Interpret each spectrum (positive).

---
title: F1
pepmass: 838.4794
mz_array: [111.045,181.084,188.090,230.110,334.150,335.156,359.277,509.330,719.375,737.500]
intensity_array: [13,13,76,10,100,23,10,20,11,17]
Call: Unassigned. Elutes at 340 s.

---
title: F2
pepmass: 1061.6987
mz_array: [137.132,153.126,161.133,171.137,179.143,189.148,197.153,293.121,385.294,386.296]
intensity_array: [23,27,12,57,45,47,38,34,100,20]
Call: C56H101O18+; most likely C28H50O9 as [2M+H]+. No structure assigned. Another ion of the same compound would help confirm this. (p = 0.79). Elutes at 400 s.
Assigned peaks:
137.132 = C10H17+
153.126 = C10H17O+
171.137 = C10H19O2+
179.143 = C12H19O+
189.148 = C10H21O3+
197.153 = C12H21O2+
293.121 = C12H21O8+
385.294 = C22H41O5+

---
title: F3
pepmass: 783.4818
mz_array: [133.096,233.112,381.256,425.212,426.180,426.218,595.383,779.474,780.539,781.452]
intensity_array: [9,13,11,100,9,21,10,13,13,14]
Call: [2M+Na]+ of C24H32N2O2; a weak lead is COc1ccc(N2CCN(c3c(C)c(C)c4c(c3C)CC(C)(C)O4)CC2)cc1 or something close to it. Another ion of the same compound would help confirm this. (p = 0.51). Elutes at 405 s.
Assigned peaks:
133.096 = C5H13N2O2+
233.112 = C10H16N3NaO2+•
381.256 = C29H33+
425.212 = C21H30N4NaO4+

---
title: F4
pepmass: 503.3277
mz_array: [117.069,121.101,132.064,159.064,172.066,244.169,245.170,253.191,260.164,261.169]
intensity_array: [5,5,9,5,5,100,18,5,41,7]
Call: By mass alone: 132.064 C5H10NO3+, 121.101 C9H13+. Elutes at 278 s.

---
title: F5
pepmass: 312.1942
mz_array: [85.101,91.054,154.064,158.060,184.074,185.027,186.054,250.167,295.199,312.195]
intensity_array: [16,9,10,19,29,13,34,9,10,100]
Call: By mass alone: 91.054 C7H7+, 85.101 C6H13+. Often a marker: 91.054 (benzyl or tropylium); isomers are possible. Elutes at 327 s.

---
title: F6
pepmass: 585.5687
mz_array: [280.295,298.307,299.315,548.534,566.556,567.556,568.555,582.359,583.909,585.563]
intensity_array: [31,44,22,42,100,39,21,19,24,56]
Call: Mass differences fit H2O to 567.556. Elutes at 595 s.

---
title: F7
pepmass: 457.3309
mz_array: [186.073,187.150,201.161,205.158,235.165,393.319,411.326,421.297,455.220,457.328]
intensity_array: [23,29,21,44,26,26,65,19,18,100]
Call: The ion is C29H45O4+. This scan alone may not settle the call. Some main peaks are unassigned, so the spectrum may be mixed. Elutes at 281 s.

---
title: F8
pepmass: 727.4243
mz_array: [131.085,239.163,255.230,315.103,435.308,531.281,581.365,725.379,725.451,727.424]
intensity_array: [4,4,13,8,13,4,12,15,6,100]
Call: Mass differences fit C6H10O4 to 581.365. By mass alone: 131.085 C10H11+. Elutes at 409 s.

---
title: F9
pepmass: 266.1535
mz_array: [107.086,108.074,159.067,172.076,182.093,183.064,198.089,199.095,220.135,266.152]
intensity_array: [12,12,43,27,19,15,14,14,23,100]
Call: Best ion formula, uncertain: C18H20NO+. This scan alone may not settle the call. Elutes at 290 s.

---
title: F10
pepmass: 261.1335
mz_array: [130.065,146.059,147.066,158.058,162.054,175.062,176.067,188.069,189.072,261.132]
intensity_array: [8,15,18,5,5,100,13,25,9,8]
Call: Tentative formulas, best first: C13H17N4O2+ (score 0.77, explains 67%). Top candidate: [M+H]+ of C13H16N4O2. Under C13H17N4O2+: fragments: 188.069 C11H10NO2+, 162.054 C9H8NO2+, 158.058 C10H8NO+, 147.066 C7H7N4+, 146.059 C9H8NO+, 130.065 C9H8N+. Elutes at 529 s.

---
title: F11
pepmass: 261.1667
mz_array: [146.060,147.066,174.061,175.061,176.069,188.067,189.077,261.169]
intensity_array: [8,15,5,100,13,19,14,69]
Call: [M+H]+ of C16H21NO2; best candidate, uncertain: 2-heptyl-3-hydroxy-4(1H)-Quinolone, CCCCCCCc1nc2ccccc2c(O)c1O. The selected precursor is its M+1 isotope peak. (p = 0.58). Elutes at 442 s.

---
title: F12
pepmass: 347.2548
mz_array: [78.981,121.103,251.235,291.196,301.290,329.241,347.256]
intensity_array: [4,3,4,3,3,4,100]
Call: Best ion formula, uncertain: C22H35O3+. This scan alone may not settle the call. Elutes at 449 s.

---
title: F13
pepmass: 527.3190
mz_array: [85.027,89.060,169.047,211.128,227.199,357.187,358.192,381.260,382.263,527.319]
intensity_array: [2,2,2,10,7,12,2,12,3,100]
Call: [M+Na]+ of C26H48O9; probably Rha-C10-C10, CCCCCCCC(CC(=O)O)OC(=O)CC(CCCCCCC)OC1OC(C)C(O)C(O)C1O or a near isomer. This scan alone may not settle the call. (p = 0.75). Elutes at 380 s.
Ranked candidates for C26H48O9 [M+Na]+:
Rha-C10-C10, CCCCCCCC(CC(=O)O)OC(=O)CC(CCCCCCC)OC1OC(C)C(O)C(O)C1O (75%)
not listed (25%)
Assigned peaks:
89.060 = C4H9O2+
227.199 = C14H27O2+
527.319 = C26H48NaO9+ precursor

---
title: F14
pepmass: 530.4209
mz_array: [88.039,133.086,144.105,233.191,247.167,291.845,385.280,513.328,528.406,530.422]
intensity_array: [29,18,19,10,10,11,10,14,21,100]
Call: By mass alone: 88.039 C3H6NO2+. Elutes at 323 s.

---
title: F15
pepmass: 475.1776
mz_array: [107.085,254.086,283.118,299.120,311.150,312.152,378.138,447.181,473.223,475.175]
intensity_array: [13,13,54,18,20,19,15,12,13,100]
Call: Mass differences fit CO to 447.181. By mass alone: 107.085 C8H11+. Elutes at 253 s.

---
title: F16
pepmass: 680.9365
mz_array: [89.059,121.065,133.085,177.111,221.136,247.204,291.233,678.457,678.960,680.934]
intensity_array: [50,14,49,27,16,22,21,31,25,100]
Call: By mass alone: 121.065 C8H9O+, 89.059 C4H9O2+. Often a marker: 89.059 (polyethylene glycol unit); isomers are possible. Elutes at 374 s.

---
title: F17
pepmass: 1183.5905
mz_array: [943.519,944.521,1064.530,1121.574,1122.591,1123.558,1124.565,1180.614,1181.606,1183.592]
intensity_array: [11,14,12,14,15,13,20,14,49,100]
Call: Unassigned. Elutes at 417 s.

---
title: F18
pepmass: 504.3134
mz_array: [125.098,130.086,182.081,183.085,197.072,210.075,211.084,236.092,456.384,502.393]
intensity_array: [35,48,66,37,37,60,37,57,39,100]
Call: By mass alone: 130.086 C6H12NO2+. Elutes at 306 s.

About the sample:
Organism or sample type: Homo sapiens
Mass spectrometer: maXis
Study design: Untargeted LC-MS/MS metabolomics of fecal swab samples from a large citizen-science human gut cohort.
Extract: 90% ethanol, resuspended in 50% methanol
Clinical group: healthy
Material: feces
Data set: AmericanGut3K dataset
Tags: Fecal
